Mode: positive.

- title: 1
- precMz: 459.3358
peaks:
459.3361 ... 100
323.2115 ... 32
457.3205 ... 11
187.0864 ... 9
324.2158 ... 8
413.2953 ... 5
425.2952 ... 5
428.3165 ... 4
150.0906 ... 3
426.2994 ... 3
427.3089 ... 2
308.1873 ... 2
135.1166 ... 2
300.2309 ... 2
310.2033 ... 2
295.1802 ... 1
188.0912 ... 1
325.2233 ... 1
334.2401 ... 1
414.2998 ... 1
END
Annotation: Precursor loses C2H6O to 413.2953. Formula candidates: C31H43N2O+, score 0.83. Top candidate: [M+H]+ of C31H42N2O. Under C31H43N2O+: assigned ions: 427.3089 C30H39N2+, 425.2952 C30H37N2+, 413.2953 C29H37N2+, 323.2115 C21H27N2O+, 300.2309 C20H30NO+, 295.1802 C19H23N2O+, 187.0864 C11H11N2O+, 150.0906 C9H12NO+. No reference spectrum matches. Eluted at 780 s.

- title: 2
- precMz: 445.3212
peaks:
445.3207 ... 100 = C30H41N2O+ precursor
216.1737 ... 18 = C15H22N+
425.3026 ... 16
135.1162 ... 15
309.1957 ... 13 = C20H25N2O+
223.1322 ... 11
443.3501 ... 11
161.1316 ... 10 = C12H17+
107.0851 ... 10 = C8H11+
93.0697 ... 10 = C7H9+
312.1953 ... 9
428.2948 ... 8 = C30H38NO+ (NH3 lost)
175.0613 ... 8
174.0544 ... 8
310.1793 ... 6
159.1158 ... 6 = C12H15+
311.1871 ... 6
443.3083 ... 5
294.1830 ... 5
80.0493 ... 5 = C5H6N+
232.1690 ... 5 = C15H22NO+
442.2909 ... 4
121.1007 ... 4
426.3080 ... 4
137.1318 ... 4 = C10H17+
242.9742 ... 4
81.0698 ... 4 = C6H9+
375.2173 ... 4
149.1326 ... 3 = C11H17+
217.1762 ... 3
176.0693 ... 3
END
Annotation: Likely formula C30H40N2O ([M+H]+, ion C30H41N2O+). A better scan would help confirm this. (p = 0.73). Eluted at 788 s.

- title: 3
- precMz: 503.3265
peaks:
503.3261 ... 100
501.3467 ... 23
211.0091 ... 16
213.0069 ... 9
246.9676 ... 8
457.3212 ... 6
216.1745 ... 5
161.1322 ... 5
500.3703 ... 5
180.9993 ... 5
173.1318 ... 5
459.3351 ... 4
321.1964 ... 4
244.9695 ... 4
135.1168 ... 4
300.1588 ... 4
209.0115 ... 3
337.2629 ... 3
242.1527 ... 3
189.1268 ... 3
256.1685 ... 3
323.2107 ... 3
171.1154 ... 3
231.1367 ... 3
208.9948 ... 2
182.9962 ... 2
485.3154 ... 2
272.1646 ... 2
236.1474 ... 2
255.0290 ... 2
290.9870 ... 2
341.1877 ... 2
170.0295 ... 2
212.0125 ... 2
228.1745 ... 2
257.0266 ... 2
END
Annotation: Precursor loses H2O to 485.3154, CO2 to 459.3351, CH2O2 to 457.3212. Low-mass fragments fit 173.1318 C13H17+, 161.1322 C12H17+. Formula: undetermined. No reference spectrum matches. Eluted at 785 s.

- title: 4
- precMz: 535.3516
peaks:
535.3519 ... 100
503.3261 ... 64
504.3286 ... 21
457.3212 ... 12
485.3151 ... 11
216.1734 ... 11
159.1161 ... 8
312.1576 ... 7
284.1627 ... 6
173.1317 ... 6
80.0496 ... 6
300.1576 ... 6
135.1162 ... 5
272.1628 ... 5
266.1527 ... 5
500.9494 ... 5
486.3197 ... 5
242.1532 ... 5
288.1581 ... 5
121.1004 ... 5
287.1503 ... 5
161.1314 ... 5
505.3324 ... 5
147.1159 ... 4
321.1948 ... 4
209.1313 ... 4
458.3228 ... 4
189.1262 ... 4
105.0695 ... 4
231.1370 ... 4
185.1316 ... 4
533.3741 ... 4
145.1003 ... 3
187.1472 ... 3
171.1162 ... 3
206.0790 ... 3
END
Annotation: Precursor loses CH4O to 503.3261. Low-mass fragments fit 173.1317 C13H17+, 171.1162 C13H15+, 159.1161 C12H15+, 147.1159 C11H15+, 145.1003 C11H13+, 105.0695 C8H9+, 80.0496 C5H6N+. Formula: undetermined. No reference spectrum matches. Eluted at 782 s.

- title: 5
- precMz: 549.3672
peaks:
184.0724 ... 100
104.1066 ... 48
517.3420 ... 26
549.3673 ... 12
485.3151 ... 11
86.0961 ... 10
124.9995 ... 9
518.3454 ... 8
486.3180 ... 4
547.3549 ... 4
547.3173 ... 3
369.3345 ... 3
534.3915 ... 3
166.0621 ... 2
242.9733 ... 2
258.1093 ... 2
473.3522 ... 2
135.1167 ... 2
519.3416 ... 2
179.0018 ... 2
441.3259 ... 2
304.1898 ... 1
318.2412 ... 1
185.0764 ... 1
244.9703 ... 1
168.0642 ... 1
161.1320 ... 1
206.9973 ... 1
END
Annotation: Precursor loses CH4O to 517.3420. Low-mass fragments fit 104.1066 C5H14NO+, 86.0961 C5H12N+. Formula: undetermined. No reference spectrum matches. Eluted at 799 s.

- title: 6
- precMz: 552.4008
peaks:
184.0727 ... 100 = C5H15NO4P+
552.4016 ... 25 = C28H59NO7P+ precursor
517.3416 ... 23
518.3434 ... 11
485.3154 ... 9
549.3685 ... 6
124.9991 ... 6 = C2H6O4P+
185.0763 ... 5
86.0966 ... 5 = C5H12N+
550.3716 ... 5
550.2817 ... 4
486.3186 ... 4
521.3388 ... 2
END
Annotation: Likely formula C28H58NO7P ([M+H]+, ion C28H59NO7P+). (p = 0.98). Eluted at 778 s.

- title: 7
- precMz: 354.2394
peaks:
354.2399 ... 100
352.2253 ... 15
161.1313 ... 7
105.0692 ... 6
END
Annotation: Composition C21H33NNaO2+; not identified further. Another ion of the same compound would help confirm this. Eluted at 794 s.

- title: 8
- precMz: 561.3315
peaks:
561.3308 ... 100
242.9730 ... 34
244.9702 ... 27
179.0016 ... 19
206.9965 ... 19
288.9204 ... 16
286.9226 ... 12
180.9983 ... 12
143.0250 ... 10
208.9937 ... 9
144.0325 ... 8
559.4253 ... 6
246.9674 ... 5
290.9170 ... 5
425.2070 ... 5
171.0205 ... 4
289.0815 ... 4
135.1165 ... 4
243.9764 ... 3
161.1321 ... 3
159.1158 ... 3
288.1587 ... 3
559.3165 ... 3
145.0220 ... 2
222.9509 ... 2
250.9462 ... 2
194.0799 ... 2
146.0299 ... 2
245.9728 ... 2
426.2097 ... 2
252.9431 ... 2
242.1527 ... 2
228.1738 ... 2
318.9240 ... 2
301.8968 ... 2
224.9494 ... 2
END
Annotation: Low-mass fragments fit 161.1321 C12H17+, 159.1158 C12H15+. Formula: undetermined. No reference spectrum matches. Eluted at 780 s.

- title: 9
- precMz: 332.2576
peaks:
332.2574 ... 100 = C21H34NO2+ precursor
196.1324 ... 16 = C11H18NO2+
230.1533 ... 7 = C15H20NO+
126.0546 ... 5 = C6H8NO2+
300.2315 ... 4 = C20H30NO+ (CH4O lost)
212.1421 ... 2
93.0699 ... 2 = C7H9+
138.0906 ... 2 = C8H12NO+
136.0751 ... 2 = C8H10NO+
185.1323 ... 2 = C14H17+
145.1004 ... 2 = C11H13+
121.1006 ... 2
197.1355 ... 2
105.0696 ... 2 = C8H9+
107.0851 ... 1 = C8H11+
137.0827 ... 1
94.0651 ... 1 = C6H8N+
188.1426 ... 1 = C13H18N+
174.0903 ... 1 = C11H12NO+
95.0852 ... 1 = C7H11+
140.0697 ... 1 = C7H10NO2+
119.0848 ... 1 = C9H11+
171.1158 ... 1 = C13H15+
187.1473 ... 1 = C14H19+
213.1261 ... 1
231.1571 ... 1
181.1093 ... 1
143.0848 ... 1 = C11H11+
131.0853 ... 1 = C10H11+
238.1801 ... 1 = C14H24NO2+ (C7H10 lost)
301.2356 ... 1
91.0541 ... 1 = C7H7+
203.1428 ... 1 = C14H19O+
159.1160 ... 1 = C12H15+
150.0913 ... 1 = C9H12NO+
170.0966 ... 1 = C12H12N+
END
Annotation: Likely formula C21H33NO2 ([M+H]+, ion C21H34NO2+). (p = 0.88). Eluted at 795 s.

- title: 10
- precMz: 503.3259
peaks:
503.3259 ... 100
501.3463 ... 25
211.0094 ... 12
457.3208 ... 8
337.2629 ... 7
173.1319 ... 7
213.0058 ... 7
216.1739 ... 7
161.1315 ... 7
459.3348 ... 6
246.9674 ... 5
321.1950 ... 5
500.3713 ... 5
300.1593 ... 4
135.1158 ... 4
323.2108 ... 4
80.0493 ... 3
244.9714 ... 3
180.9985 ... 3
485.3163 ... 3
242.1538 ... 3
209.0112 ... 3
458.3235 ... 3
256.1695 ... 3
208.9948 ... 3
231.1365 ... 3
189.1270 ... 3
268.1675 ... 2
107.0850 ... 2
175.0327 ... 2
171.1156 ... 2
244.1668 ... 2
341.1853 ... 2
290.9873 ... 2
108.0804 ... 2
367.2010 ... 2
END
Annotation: Precursor loses H2O to 485.3163, CO2 to 459.3348, CH2O2 to 457.3208. Low-mass fragments fit 173.1319 C13H17+, 161.1315 C12H17+, 108.0804 C7H10N+, 107.0850 C8H11+, 80.0493 C5H6N+. Formula: undetermined. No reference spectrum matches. Eluted at 786 s.

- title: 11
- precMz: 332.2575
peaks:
332.2575 ... 100 = C21H34NO2+ precursor
196.1324 ... 16 = C11H18NO2+
230.1531 ... 8 = C15H20NO+
126.0545 ... 5 = C6H8NO2+
300.2310 ... 3 = C20H30NO+ (CH4O lost)
212.1431 ... 3
136.0752 ... 3 = C8H10NO+
138.0906 ... 3 = C8H12NO+
93.0698 ... 2 = C7H9+
185.1319 ... 2 = C14H17+
107.0851 ... 2 = C8H11+
121.1006 ... 2
197.1356 ... 2
145.1007 ... 2 = C11H13+
137.0827 ... 2 = C8H11NO+•
94.0654 ... 2 = C6H8N+
171.1159 ... 1 = C13H15+
188.1426 ... 1 = C13H18N+
105.0696 ... 1 = C8H9+
231.1578 ... 1
150.0910 ... 1 = C9H12NO+
174.0909 ... 1 = C11H12NO+
119.0852 ... 1 = C9H11+
143.0849 ... 1 = C11H11+
187.1473 ... 1 = C14H19+
95.0852 ... 1 = C7H11+
131.0850 ... 1 = C10H11+
238.1801 ... 1 = C14H24NO2+ (C7H10 lost)
135.1161 ... 1
203.1419 ... 1 = C14H19O+
140.0702 ... 1 = C7H10NO2+
181.1096 ... 1
81.0697 ... 1 = C6H9+
213.1272 ... 1
91.0538 ... 1 = C7H7+
301.2345 ... 1
END
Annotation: Likely formula C21H33NO2 ([M+H]+, ion C21H34NO2+). (p = 0.88). Eluted at 792 s.

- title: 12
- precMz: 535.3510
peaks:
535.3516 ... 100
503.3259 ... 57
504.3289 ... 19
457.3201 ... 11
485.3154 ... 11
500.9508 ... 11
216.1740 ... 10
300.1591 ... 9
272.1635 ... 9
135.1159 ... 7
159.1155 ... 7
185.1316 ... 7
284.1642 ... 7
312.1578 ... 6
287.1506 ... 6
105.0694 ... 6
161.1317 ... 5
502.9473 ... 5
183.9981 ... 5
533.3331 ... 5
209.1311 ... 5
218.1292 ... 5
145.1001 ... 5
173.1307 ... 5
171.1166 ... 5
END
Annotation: Precursor loses CH4O to 503.3259. Low-mass fragments fit 171.1166 C13H15+, 161.1317 C12H17+, 105.0694 C8H9+. Formula candidates: C26H52N2O7P+, score 0.10. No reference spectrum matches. Eluted at 780 s.

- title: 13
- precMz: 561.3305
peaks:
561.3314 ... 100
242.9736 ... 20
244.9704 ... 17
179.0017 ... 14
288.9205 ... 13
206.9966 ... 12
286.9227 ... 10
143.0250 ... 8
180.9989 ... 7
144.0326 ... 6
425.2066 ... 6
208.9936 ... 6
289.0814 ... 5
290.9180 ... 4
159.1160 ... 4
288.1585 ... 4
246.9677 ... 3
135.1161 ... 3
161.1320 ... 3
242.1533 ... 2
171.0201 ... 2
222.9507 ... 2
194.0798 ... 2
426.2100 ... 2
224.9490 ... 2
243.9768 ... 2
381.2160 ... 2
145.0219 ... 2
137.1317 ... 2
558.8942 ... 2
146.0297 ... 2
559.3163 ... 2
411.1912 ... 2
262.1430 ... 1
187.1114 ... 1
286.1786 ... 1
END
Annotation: Low-mass fragments fit 161.1320 C12H17+, 159.1160 C12H15+, 137.1317 C10H17+. Formula: undetermined. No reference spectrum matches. Eluted at 783 s.

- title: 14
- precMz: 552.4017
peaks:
184.0726 ... 100 = C5H15NO4P+
552.4011 ... 31 = C28H59NO7P+ precursor
517.3415 ... 26
518.3454 ... 16
549.3675 ... 12
485.3155 ... 10
550.2806 ... 9
550.3710 ... 8
86.0964 ... 8 = C5H12N+
486.3171 ... 7
185.0768 ... 6
125.0000 ... 6 = C2H6O4P+
242.9736 ... 5
244.9727 ... 5
521.3374 ... 4
179.0018 ... 4
END
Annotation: Likely formula C28H58NO7P ([M+H]+, ion C28H59NO7P+). (p = 0.98). Eluted at 780 s.

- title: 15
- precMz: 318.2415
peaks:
318.2411 ... 100 = C20H32NO2+ precursor
150.0909 ... 12 = C9H12NO+
316.2095 ... 6
136.1117 ... 4 = C9H14N+
230.1525 ... 4 = C15H20NO+ (C5H12O lost)
END
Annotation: [M+H]+ of C20H31NO2; best candidate, uncertain: CCCCCOC1(c2ccccc2)CN(C)C2CCCCC2O1. (p = 0.53). Eluted at 782 s.
Ranked candidates for C20H31NO2 [M+H]+: CCCCCOC1(c2ccccc2)CN(C)C2CCCCC2O1: 0.53; something else: 0.47

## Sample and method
Sample origin: Dysidea (sponge)
Preparation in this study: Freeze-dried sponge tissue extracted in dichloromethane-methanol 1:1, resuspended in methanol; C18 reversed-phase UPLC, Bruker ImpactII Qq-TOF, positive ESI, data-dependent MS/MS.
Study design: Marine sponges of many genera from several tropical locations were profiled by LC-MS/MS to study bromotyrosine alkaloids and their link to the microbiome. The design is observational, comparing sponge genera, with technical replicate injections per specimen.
Setting: Solomon Islands
Material: frozen sponge tissue
Extract: dichloromethane-methanol (1:1)
Method: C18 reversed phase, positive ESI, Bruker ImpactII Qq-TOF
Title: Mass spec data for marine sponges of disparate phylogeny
Keywords: Marine sponge, Natural products
